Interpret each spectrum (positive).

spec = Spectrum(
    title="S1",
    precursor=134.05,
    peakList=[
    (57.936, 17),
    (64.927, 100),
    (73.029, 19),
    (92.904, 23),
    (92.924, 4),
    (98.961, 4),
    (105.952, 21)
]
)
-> Reads as inorganic or metal-containing ion. Observed at 1153 s.

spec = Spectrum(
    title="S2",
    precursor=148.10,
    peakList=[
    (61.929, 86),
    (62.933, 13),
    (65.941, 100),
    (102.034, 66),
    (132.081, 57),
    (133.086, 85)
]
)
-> Reads as inorganic or metal-containing ion. A better scan would help confirm this. Observed at 1153 s.

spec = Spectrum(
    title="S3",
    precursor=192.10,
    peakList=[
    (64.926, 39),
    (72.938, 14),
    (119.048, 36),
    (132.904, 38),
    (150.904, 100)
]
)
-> Reads as inorganic or metal-containing ion. A better scan would help confirm this. Observed at 1153 s.

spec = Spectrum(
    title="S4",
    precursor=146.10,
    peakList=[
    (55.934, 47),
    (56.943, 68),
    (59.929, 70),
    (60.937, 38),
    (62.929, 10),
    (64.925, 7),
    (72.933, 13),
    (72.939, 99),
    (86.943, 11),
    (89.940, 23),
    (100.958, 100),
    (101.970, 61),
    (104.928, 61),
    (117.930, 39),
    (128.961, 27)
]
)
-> Reads as inorganic or metal-containing ion. A better scan would help confirm this. Observed at 1154 s.

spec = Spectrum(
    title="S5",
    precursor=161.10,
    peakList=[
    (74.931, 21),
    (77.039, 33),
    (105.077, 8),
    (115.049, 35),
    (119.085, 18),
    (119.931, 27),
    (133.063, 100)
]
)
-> Reads as inorganic or metal-containing ion. A better scan would help confirm this. Observed at 1154 s.

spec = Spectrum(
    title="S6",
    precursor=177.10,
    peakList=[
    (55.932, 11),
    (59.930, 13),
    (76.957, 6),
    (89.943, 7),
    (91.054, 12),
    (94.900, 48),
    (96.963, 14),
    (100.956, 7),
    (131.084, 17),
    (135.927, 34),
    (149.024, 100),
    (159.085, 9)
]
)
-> Reads as inorganic or metal-containing ion. A better scan would help confirm this. Observed at 1154 s.

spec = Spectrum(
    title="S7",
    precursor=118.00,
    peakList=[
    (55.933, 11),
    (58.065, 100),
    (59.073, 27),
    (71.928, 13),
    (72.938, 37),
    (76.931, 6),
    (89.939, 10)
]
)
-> Reads as inorganic or metal-containing ion. Observed at 1154 s.

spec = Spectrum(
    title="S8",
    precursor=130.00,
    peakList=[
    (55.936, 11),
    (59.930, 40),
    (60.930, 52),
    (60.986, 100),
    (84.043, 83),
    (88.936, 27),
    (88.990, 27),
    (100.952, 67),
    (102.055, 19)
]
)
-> Reads as inorganic or metal-containing ion. A better scan would help confirm this. Observed at 1154 s.

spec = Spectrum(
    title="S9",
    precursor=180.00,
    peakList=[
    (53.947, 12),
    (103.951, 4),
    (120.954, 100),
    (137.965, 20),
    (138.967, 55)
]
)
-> Reads as inorganic or metal-containing ion. A better scan would help confirm this. Observed at 1154 s.

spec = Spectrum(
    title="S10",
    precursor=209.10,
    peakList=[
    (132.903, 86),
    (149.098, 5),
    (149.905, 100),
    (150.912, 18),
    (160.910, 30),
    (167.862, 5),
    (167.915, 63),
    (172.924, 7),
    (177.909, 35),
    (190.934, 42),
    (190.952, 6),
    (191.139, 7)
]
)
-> Reads as inorganic or metal-containing ion. Observed at 1155 s.

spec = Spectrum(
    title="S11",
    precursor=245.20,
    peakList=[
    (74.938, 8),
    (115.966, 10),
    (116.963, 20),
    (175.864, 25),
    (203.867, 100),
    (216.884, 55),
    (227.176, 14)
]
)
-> Reads as inorganic or metal-containing ion. Observed at 1155 s.

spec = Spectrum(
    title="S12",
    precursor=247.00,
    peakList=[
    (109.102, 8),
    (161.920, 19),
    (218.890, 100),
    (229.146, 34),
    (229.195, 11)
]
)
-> Reads as inorganic or metal-containing ion. A better scan would help confirm this. Observed at 1155 s.

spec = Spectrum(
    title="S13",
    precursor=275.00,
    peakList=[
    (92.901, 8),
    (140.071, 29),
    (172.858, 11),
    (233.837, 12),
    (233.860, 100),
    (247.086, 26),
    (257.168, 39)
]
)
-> Reads as inorganic or metal-containing ion. A better scan would help confirm this. Observed at 1155 s.

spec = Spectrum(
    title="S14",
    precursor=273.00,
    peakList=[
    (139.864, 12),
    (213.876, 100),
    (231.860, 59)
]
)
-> Reads as inorganic or metal-containing ion. A better scan would help confirm this. Observed at 1155 s.

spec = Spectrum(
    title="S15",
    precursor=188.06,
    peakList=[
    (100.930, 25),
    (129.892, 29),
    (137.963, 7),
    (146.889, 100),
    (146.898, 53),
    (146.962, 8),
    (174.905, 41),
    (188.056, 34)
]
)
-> Reads as inorganic or metal-containing ion. Observed at 1156 s.

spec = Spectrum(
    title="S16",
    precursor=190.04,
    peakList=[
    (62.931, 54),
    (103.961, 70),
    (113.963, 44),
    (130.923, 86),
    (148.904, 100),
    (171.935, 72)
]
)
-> Reads as inorganic or metal-containing ion. A better scan would help confirm this. Observed at 1156 s.

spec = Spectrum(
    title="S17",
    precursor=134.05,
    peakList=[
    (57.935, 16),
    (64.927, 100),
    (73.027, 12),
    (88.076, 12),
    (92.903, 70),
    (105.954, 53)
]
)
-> Reads as inorganic or metal-containing ion. Observed at 1156 s.

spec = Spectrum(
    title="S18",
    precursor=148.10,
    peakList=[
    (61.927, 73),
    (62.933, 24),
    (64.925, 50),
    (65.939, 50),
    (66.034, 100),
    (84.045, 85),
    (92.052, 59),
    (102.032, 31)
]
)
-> Reads as inorganic or metal-containing ion. A better scan would help confirm this. Observed at 1156 s.

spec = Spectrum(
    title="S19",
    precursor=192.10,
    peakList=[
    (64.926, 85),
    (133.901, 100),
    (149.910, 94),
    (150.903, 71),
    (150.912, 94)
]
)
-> Reads as inorganic or metal-containing ion. A better scan would help confirm this. Observed at 1156 s.

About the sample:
Sample origin: Mus musculus
Acquired on: ABI Sciex 5600 TripleTOF
Study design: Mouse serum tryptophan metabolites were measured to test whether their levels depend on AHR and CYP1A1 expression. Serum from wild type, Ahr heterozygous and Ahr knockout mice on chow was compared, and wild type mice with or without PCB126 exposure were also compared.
Genotype: Ahr knockout (Ahr-/-)
Material: serum
Treatment: none (chow diet)
Data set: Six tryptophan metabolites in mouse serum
